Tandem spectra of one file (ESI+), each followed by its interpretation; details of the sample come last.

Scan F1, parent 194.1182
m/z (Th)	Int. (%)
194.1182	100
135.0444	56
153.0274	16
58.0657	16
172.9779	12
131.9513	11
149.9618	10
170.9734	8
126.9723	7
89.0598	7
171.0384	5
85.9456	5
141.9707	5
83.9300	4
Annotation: Ion formula probably C11H16NO2+. Confidence 0.66. RT 3 s.
Structure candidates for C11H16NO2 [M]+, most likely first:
- (3-carboxyphenyl)methyl-trimethylazanium, C[N+](C)(C)Cc1cccc(C(=O)O)c1 (0.40)
- (4-carboxyphenyl)methyl-trimethylazanium, C[N+](C)(C)Cc1ccc(C(=O)O)cc1 (0.05)
- not listed (0.55)
Peak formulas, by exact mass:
- 194.1182 C11H16NO2+ (precursor)
- 135.0444 C8H7O2+ loss of C3H9N
- 58.0657 C3H8N+

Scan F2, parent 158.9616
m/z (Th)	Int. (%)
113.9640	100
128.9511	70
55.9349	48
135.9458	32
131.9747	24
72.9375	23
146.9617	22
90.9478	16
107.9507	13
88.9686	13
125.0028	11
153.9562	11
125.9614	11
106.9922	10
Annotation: Likely inorganic or metal-containing ion. Confidence 0.80. RT 3 s.

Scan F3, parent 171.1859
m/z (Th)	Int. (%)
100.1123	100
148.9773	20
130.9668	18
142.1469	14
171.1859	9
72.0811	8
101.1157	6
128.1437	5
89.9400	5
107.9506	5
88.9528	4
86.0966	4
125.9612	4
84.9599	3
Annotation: Likely formula C10H22N2 ([M+H]+, ion C10H23N2+). Confidence 0.88. RT 3 s.
Structure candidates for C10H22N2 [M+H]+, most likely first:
- N,N,N',N'-tetraethylethene-1,2-diamine, CCN(C=CN(CC)CC)CC (0.17)
- not listed (0.83)
Peak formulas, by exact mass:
- 171.1859 C10H23N2+ (precursor)
- 128.1437 C8H18N+ loss of C2H5N
- 100.1123 C6H14N+ loss of C4H9N
- 72.0811 C4H10N+ loss of C6H13N

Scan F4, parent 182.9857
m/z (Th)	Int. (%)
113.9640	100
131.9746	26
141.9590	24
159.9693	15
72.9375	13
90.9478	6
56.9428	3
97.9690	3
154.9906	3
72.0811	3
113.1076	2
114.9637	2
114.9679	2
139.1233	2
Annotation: Likely inorganic or metal-containing ion. Confidence 0.80. RT 4 s.

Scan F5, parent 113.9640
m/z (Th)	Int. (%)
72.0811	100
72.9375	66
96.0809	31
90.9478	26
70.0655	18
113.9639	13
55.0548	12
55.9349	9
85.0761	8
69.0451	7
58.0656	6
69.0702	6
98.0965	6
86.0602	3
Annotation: Probably not a sample metabolite as such: iron adduct ion, FeC2H4NO+. A better scan would help confirm this. Confidence 0.95. RT 4 s.

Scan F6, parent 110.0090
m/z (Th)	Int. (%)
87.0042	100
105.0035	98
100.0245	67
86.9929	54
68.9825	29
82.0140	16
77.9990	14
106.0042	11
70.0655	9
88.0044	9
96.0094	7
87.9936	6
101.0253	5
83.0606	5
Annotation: Probably not a sample metabolite as such: magnesium adduct ion, MgC3H4NO2+. Confidence 0.96. RT 4 s.

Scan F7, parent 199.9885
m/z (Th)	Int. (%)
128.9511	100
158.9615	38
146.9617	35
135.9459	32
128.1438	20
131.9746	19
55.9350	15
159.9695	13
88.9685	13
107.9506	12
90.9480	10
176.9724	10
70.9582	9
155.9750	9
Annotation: Likely inorganic or metal-containing ion. Confidence 0.80. RT 5 s.

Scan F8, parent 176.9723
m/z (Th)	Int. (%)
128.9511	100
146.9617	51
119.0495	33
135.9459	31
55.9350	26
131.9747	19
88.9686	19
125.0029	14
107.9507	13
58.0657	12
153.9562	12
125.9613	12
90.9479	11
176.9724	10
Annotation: Likely inorganic or metal-containing ion. Confidence 0.80. RT 5 s.

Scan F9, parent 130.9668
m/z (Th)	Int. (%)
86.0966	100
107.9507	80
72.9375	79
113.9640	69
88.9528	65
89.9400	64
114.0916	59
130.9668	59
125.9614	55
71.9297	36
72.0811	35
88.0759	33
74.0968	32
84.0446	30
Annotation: Probably not a sample metabolite as such: iron adduct ion, FeC2H5NO2+. Confidence 0.97. RT 5 s.

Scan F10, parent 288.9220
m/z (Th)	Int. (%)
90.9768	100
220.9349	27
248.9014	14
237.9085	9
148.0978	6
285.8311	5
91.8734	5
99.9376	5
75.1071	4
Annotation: Likely inorganic or metal-containing ion. Confidence 0.80. RT 6 s.

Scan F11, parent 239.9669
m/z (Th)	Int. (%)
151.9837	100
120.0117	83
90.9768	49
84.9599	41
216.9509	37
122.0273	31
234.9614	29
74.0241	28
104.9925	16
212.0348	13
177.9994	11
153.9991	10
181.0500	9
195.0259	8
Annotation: Probably not a sample metabolite as such: calcium adduct ion, CaC10H4N2OS+. Confidence 0.65. RT 13 s.

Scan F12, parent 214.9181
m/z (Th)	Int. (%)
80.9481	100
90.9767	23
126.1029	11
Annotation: Likely inorganic or metal-containing ion. A better scan would help confirm this. Confidence 0.78. RT 13 s.

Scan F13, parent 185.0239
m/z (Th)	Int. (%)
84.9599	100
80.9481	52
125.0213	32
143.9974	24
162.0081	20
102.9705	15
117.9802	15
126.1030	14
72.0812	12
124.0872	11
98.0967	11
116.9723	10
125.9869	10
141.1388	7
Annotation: Probably not a sample metabolite as such: calcium adduct ion, CaC5H9N2O3+. A better scan would help confirm this. Confidence 0.91. RT 13 s.

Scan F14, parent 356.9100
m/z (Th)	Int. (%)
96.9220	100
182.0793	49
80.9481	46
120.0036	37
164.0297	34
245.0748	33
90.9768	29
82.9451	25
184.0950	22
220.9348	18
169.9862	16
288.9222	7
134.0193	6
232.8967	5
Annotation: Likely inorganic or metal-containing ion. A better scan would help confirm this. Confidence 0.78. RT 14 s.

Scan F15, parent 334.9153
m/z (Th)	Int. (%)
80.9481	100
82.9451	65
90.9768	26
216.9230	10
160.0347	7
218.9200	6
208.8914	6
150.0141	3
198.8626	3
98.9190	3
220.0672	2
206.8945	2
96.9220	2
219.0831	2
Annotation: Likely inorganic or metal-containing ion. Confidence 0.80. RT 14 s.

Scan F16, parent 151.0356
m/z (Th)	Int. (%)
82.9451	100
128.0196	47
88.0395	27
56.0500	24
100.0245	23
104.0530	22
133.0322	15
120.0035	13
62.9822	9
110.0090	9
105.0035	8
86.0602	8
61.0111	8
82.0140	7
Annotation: Probably not a sample metabolite as such: magnesium adduct ion, MgC5H7N2O2+. A better scan would help confirm this. Confidence 0.77. RT 14 s.

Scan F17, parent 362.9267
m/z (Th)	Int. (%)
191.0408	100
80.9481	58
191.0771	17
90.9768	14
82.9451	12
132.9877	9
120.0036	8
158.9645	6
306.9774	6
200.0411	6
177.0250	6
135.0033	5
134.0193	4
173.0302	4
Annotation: Likely inorganic or metal-containing ion. A better scan would help confirm this. Confidence 0.78. RT 15 s.

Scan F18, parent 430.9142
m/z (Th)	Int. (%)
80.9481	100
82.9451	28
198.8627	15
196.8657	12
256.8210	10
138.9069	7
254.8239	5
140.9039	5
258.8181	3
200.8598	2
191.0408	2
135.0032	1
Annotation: Likely inorganic or metal-containing ion. Confidence 0.80. RT 15 s.

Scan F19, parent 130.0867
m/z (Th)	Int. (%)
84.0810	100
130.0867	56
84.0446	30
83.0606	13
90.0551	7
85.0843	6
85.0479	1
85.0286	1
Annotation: [M+H]+ of C6H11NO2; best candidate, uncertain: Pipecolic acid, O=C(O)C1CCCCN1. Likely class: Carboxylic acids and derivatives. Confidence 0.69. RT 16 s.
Structure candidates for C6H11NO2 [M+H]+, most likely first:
- Pipecolic acid, O=C(O)C1CCCCN1 (0.69)
- not listed (0.31)
Peak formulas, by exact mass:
- 130.0867 C6H12NO2+ (precursor)
- 90.0551 C3H8NO2+ loss of C3H4
- 84.0810 C5H10N+ loss of CH2O2
- 84.0446 C4H6NO+ loss of C2H6O

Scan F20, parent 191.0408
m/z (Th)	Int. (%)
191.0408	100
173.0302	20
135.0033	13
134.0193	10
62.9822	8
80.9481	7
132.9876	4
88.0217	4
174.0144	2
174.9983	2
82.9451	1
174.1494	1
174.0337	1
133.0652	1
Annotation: Neutral losses: NH3 to 174.0144, H2O to 173.0302. RT 17 s.

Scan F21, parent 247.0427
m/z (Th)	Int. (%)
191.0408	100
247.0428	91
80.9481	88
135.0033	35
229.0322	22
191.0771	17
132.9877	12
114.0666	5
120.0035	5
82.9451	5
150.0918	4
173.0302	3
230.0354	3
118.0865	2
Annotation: Ion formula probably C7H12NaO8+. This spectrum alone may not be enough to confirm it. Some main peaks are unassigned, so the spectrum may be mixed. RT 18 s.

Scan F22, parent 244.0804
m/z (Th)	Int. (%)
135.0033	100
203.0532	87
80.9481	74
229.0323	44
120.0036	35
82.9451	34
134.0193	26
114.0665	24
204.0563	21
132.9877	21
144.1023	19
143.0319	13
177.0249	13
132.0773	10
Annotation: Small ions: 144.1023 C7H14NO2+, 114.0665 C4H8N3O+. RT 18 s.

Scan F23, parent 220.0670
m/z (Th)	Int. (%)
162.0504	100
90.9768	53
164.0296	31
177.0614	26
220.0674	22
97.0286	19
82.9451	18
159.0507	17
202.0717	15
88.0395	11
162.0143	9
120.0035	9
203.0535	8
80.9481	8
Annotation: Neutral losses: HNCO to 177.0614. RT 18 s.

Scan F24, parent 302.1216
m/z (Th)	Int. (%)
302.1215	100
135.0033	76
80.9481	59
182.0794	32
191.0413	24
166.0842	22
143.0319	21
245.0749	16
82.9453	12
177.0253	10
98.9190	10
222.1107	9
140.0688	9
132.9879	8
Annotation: The ion is C11H21NNaO7+. RT 19 s.

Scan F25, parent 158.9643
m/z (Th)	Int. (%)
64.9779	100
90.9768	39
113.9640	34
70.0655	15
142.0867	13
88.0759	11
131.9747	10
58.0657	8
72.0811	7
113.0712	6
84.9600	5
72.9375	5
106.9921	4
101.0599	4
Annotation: Likely inorganic or metal-containing ion. A better scan would help confirm this. Confidence 0.78. RT 19 s.

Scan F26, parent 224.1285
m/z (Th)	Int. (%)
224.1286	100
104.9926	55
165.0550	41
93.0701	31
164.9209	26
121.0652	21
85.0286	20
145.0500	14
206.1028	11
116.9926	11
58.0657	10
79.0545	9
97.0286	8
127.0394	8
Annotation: Neutral losses: C3H9N to 165.0550. Small ions: 127.0394 C6H7O3+, 121.0652 C8H9O+, 97.0286 C5H5O2+, 93.0701 C7H9+, 85.0286 C4H5O2+, 79.0545 C6H7+, 58.0657 C3H8N+. RT 20 s.

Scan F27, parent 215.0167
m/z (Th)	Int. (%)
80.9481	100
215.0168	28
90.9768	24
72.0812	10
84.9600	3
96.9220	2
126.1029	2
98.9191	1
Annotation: Likely inorganic or metal-containing ion. Confidence 0.80. RT 21 s.

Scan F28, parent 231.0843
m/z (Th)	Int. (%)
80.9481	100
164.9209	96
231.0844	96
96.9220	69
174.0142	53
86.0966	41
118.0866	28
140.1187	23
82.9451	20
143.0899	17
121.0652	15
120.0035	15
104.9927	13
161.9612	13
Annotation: Small ions: 121.0652 C8H9O+. RT 21 s.

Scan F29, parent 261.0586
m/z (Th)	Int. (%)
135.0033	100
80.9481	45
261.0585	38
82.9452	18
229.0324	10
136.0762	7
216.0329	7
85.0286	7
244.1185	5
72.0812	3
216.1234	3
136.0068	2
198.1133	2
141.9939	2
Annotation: Ion formula probably C8H14NaO8+. Some main peaks are unassigned, so the spectrum may be mixed. RT 22 s.

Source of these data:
Organism or sample type: Homo sapiens
Mass spectrometer: Q Exactive
This injection: material: serum
Project: U19 T1000 Serum Untargeted Metabolomics
